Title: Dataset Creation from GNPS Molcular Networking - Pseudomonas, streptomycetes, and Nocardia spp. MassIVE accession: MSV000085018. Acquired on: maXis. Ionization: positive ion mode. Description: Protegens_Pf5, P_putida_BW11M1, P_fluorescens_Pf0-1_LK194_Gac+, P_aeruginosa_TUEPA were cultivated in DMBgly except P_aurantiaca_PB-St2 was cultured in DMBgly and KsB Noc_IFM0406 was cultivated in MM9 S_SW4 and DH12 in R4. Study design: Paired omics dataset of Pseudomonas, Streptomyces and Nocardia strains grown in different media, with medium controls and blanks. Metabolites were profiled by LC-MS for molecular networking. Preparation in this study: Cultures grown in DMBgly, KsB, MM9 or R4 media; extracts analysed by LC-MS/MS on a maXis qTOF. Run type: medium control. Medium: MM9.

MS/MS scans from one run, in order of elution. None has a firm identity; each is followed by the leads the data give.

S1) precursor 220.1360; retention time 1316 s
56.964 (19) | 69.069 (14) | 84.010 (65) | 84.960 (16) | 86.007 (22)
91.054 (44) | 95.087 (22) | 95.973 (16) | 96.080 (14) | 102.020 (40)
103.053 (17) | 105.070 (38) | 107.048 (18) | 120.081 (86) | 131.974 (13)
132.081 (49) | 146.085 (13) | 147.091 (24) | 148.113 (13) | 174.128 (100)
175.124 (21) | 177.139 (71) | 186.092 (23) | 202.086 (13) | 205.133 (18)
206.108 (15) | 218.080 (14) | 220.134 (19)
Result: Ion formula probably C13H18NO2+.

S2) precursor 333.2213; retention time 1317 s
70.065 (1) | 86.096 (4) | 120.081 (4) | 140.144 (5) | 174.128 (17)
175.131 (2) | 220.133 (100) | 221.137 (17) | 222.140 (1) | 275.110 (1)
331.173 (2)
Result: Small ions: 140.144 C9H18N+. Candidate ion formulas, none certain: C19H29N2O3+ (score 0.38, explains 74%).

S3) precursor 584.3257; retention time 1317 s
70.065 (17) = C4H8N+ | 86.096 (3) | 116.070 (5) = C5H10NO2+ | 183.150 (22) = C10H19N2O+ | 184.153 (2)
211.145 (61) = C11H19N2O2+ | 212.148 (7) | 213.087 (3) | 213.151 (2) | 217.134 (4) = C13H17N2O+
229.155 (17) = C11H21N2O3+ | 230.115 (11) | 231.124 (100) = C12H15N4O+ | 232.128 (17) | 233.130 (3)
244.130 (7) = C11H14N7+ | 245.130 (3) | 259.119 (54) = C13H15N4O2+ | 260.122 (8) | 303.208 (5) = C18H27N2O2+
326.207 (12) = C16H28N3O4+ | 331.203 (3) | 337.225 (4) | 356.171 (7) = C18H22N5O3+ | 357.176 (2)
360.192 (3) | 365.244 (2) | 399.204 (2)
Result: Ion formula probably C29H42N7O6+. Estimated probability 0.67.

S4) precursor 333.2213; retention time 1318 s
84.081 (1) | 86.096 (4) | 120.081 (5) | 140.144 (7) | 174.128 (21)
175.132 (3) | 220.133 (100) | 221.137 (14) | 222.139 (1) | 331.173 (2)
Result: Small ions: 140.144 C9H18N+, 120.081 C8H10N+. Candidate ion formulas, none certain: C19H29N2O3+ (score 0.39, explains 74%).

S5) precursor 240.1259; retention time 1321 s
69.071 (5) | 72.080 (5) = C4H10N+ | 81.070 (7) = C6H9+ | 105.070 (5) = C8H9+ | 107.049 (7) = C7H7O+
109.051 (4) | 111.043 (11) | 119.072 (4) | 119.084 (7) | 120.045 (4) = C7H6NO+
120.089 (4) | 125.070 (4) | 126.054 (8) = C6H8NO2+ | 138.054 (16) = C7H8NO2+ | 152.072 (5)
193.096 (4) | 193.133 (10) | 194.118 (100) = C11H16NO2+ loss of CH2O2 | 195.121 (11) | 195.150 (6)
211.089 (4) | 213.067 (12) | 213.102 (4) | 224.070 (5) | 229.171 (9)
230.176 (6) | 236.119 (6) | 240.126 (15) = C12H18NO4+ (precursor)
Result: Ion formula probably C12H18NO4+. Estimated probability 0.69.

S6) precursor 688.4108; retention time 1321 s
70.065 (6) = C4H8N+ | 86.096 (5) = C5H12N+ | 116.071 (7) = C5H10NO2+ | 183.150 (25) = C10H19N2O+ | 211.144 (100) = C11H19N2O2+
212.148 (19) | 222.124 (20) = C11H16N3O2+ | 223.125 (4) | 229.156 (19) = C11H21N2O3+ | 250.119 (90) = C12H16N3O3+
251.122 (13) | 324.229 (5) = C17H30N3O3+ | 326.208 (55) = C16H28N3O4+ | 327.211 (9) | 331.177 (4)
335.207 (21) | 336.209 (3) | 341.181 (5) = C15H25N4O5+ | 363.203 (92) | 364.205 (20)
365.211 (3) | 460.256 (26) = C23H34N5O5+ | 461.260 (9) | 545.344 (9) = C28H45N6O5+ | 546.348 (4)
573.340 (24) = C29H45N6O6+ | 574.346 (9) | 688.402 (3) = C34H54N7O8+ (precursor)
Result: Ion formula probably C34H54N7O8+. Estimated probability 0.54.

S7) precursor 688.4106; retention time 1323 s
70.065 (7) = C4H8N+ | 86.096 (3) | 116.071 (7) = C5H10NO2+ | 183.150 (17) = C10H19N2O+ | 211.144 (100) = C11H19N2O2+
212.148 (13) | 222.124 (20) = C11H16N3O2+ | 229.155 (12) = C11H21N2O3+ | 250.119 (76) = C12H16N3O3+ | 251.123 (12)
287.186 (3) | 324.230 (4) | 326.208 (46) = C16H28N3O4+ | 327.211 (9) | 331.174 (2)
335.208 (17) | 336.211 (4) | 363.203 (80) | 364.206 (18) | 365.208 (4)
439.291 (3) | 460.256 (26) = C23H34N5O5+ | 461.259 (6) | 545.345 (9) = C28H45N6O5+ | 546.354 (3)
573.340 (14) = C29H45N6O6+ | 574.344 (7) | 688.402 (3) = C34H54N7O8+ (precursor)
Result: Ion formula probably C34H54N7O8+. Estimated probability 0.54.

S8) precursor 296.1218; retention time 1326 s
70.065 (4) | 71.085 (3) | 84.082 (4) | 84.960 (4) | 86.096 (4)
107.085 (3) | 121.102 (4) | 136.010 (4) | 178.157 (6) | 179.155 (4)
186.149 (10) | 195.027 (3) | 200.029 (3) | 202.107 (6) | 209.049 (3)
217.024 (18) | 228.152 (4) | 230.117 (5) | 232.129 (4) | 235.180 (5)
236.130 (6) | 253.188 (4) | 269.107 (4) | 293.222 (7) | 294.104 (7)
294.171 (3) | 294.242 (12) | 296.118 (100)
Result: Small ions: 107.085 C8H11+, 86.096 C5H12N+, 71.085 C5H11+, 70.065 C4H8N+. Possible markers: 86.096 (leucine or isoleucine immonium), 70.065 (proline immonium).

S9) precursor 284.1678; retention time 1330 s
69.069 (1) | 86.096 (1) | 107.085 (2) | 180.065 (1) | 190.124 (4)
194.095 (2) | 196.111 (1) | 208.134 (1) | 218.118 (4) = C13H16NO2+ loss of C5H6 | 219.122 (1)
222.091 (11) = C15H12NO+ loss of C3H10O | 223.098 (3) | 224.106 (6) | 224.143 (1) | 236.127 (6)
237.134 (2) | 238.159 (5) = C17H20N+ loss of CH2O2 | 239.162 (1) | 266.154 (100) = C18H20NO+ loss of H2O | 267.157 (20)
268.161 (1) | 281.223 (2) | 282.226 (1) | 284.165 (16) = C18H22NO2+ (precursor)
Result: C18H22NO2+; most likely C18H21NO2 as [M+H]+. No structure assigned. Estimated probability 0.76.

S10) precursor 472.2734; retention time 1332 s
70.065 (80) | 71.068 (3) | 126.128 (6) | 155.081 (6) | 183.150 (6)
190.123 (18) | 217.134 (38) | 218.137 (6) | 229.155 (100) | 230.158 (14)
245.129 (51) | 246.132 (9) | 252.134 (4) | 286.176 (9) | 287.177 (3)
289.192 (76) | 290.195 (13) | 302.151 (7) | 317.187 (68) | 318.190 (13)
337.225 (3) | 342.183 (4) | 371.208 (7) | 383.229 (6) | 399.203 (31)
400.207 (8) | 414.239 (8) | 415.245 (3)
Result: Small ions: 126.128 C8H16N+, 70.065 C4H8N+. Possible markers: 70.065 (proline immonium).

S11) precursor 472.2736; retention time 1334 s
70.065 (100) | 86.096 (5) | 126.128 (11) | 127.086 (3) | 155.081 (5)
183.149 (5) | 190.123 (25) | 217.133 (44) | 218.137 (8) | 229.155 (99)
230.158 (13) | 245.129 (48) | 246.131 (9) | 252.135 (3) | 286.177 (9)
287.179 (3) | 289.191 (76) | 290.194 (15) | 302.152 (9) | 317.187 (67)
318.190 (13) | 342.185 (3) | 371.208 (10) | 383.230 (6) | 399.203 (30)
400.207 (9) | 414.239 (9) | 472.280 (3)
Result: Small ions: 126.128 C8H16N+, 70.065 C4H8N+. Possible markers: 70.065 (proline immonium).

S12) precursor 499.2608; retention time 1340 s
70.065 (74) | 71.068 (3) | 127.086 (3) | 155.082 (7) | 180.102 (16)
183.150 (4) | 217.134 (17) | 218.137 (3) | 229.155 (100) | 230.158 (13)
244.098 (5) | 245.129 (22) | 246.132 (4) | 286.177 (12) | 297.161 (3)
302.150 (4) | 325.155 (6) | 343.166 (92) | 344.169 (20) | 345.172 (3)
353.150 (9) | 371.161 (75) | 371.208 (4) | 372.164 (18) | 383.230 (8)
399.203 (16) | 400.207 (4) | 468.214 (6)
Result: Small ions: 155.082 C7H11N2O2+, 70.065 C4H8N+. Possible markers: 70.065 (proline immonium).

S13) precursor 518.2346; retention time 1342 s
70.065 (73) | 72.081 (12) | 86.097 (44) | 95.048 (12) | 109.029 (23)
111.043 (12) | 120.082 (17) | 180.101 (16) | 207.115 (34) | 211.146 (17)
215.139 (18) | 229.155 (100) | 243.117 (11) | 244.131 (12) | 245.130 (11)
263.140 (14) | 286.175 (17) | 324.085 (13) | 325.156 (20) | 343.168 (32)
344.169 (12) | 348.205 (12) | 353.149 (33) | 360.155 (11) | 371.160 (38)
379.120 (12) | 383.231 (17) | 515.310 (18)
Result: Small ions: 109.029 C6H5O2+, 86.097 C5H12N+, 72.081 C4H10N+, 70.065 C4H8N+. Possible markers: 86.097 (leucine or isoleucine immonium), 70.065 (proline immonium).

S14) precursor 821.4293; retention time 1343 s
70.065 (11) = C4H8N+ | 117.091 (9) = C6H13O2+ | 183.150 (11) = C10H19N2O+ | 185.092 (16) = C8H13N2O3+ | 211.145 (10) = C11H19N2O2+
213.087 (9) = C9H13N2O4+ | 227.128 (13) = C12H19O4+ | 229.155 (17) = C11H21N2O3+ | 252.135 (9) = C12H18N3O3+ | 310.140 (11) = C14H20N3O5+
327.165 (16) | 337.224 (69) | 338.227 (15) | 365.219 (53) | 366.222 (13)
383.229 (10) | 411.203 (12) | 429.214 (44) | 430.217 (11) | 457.209 (90)
458.212 (30) | 577.299 (46) = C27H41N6O8+ | 578.302 (12) | 611.283 (13) | 793.426 (88) = C40H57N8O9+ loss of CO
794.427 (40) | 795.434 (15) | 821.420 (100) = C41H57N8O10+ (precursor)
Result: C41H57N8O10+; most likely C41H56N8O10 as [M+H]+. No structure assigned. Estimated probability 0.77.

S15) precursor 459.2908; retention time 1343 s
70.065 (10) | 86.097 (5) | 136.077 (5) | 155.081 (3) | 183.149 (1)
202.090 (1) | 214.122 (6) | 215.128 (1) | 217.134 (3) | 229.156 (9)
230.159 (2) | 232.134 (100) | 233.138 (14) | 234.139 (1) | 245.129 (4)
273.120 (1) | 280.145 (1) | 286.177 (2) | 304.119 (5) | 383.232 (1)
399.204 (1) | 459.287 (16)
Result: Small ions: 86.097 C5H12N+, 70.065 C4H8N+.

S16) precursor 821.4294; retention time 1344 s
117.091 (9) = C6H13O2+ | 185.092 (22) = C8H13N2O3+ | 227.128 (14) | 229.154 (16) = C11H21N2O3+ | 245.132 (9)
252.135 (14) = C12H18N3O3+ | 285.170 (8) = C15H25O5+ | 310.140 (8) = C14H20N3O5+ | 327.166 (13) | 337.224 (61) = C17H29N4O3+
338.227 (14) | 360.193 (9) | 365.219 (69) | 366.223 (15) | 383.230 (8)
411.203 (14) | 429.214 (44) | 430.216 (14) | 457.209 (79) | 458.212 (20)
577.299 (52) | 578.302 (16) | 609.342 (8) | 611.283 (17) = C30H39N6O8+ | 793.426 (80) = C40H57N8O9+ loss of CO
794.429 (38) | 795.432 (9) | 821.421 (100) = C41H57N8O10+ (precursor)
Result: C41H57N8O10+; most likely C41H56N8O10 as [M+H]+. No structure assigned. Estimated probability 0.77.

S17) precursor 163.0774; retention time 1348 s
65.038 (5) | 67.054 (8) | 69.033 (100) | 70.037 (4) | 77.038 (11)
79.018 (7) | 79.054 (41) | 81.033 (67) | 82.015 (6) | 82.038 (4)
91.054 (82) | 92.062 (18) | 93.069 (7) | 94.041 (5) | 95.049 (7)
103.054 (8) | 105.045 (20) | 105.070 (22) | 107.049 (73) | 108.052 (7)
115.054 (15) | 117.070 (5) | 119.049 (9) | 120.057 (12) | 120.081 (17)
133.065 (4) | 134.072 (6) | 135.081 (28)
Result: Mass differences fit CO to 135.081. Candidate ion formulas, none certain: C10H11O2+ (score 0.76, explains 88%). If C10H11O2+: fragment formulas: 135.081 C9H11O+, 119.049 C8H7O+, 117.070 C9H9+, 115.054 C9H7+, 107.049 C7H7O+, 105.070 C8H9+, 103.054 C8H7+, 95.049 C6H7O+, 93.069 C7H9+, 91.054 C7H7+, 81.033 C5H5O+, 79.054 C6H7+, 79.018 C5H3O+, 77.038 C6H5+, 69.033 C4H5O+, 67.054 C5H7+, 65.038 C5H5+. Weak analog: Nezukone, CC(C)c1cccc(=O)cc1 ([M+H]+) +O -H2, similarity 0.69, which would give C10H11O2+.

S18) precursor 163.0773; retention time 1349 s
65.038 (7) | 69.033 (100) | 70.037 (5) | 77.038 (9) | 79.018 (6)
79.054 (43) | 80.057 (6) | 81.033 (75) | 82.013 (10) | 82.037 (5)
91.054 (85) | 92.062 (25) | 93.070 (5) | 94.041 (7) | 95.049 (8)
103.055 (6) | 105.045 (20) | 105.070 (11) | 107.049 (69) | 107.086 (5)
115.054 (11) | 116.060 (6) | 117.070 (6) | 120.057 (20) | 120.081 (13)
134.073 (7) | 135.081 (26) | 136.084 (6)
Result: Mass differences fit CO to 135.081. Candidate ion formulas, none certain: C10H11O2+ (score 0.85, explains 85%). If C10H11O2+: main product ions: 135.081 C9H11O+, 117.070 C9H9+, 115.054 C9H7+, 107.086 C8H11+, 107.049 C7H7O+, 105.070 C8H9+, 103.055 C8H7+, 95.049 C6H7O+, 93.070 C7H9+, 91.054 C7H7+, 81.033 C5H5O+, 79.054 C6H7+, 79.018 C5H3O+, 77.038 C6H5+, 69.033 C4H5O+, 65.038 C5H5+. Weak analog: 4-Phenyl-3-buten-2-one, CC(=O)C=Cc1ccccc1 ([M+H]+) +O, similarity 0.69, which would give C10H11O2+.

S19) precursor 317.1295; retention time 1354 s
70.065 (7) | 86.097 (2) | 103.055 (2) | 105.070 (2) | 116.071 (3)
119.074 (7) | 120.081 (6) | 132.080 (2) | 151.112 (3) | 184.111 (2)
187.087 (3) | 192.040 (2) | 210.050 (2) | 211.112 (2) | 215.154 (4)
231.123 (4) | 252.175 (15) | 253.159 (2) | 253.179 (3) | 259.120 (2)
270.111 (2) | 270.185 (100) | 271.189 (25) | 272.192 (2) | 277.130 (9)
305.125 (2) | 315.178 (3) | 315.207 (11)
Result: Small ions: 70.065 C4H8N+.
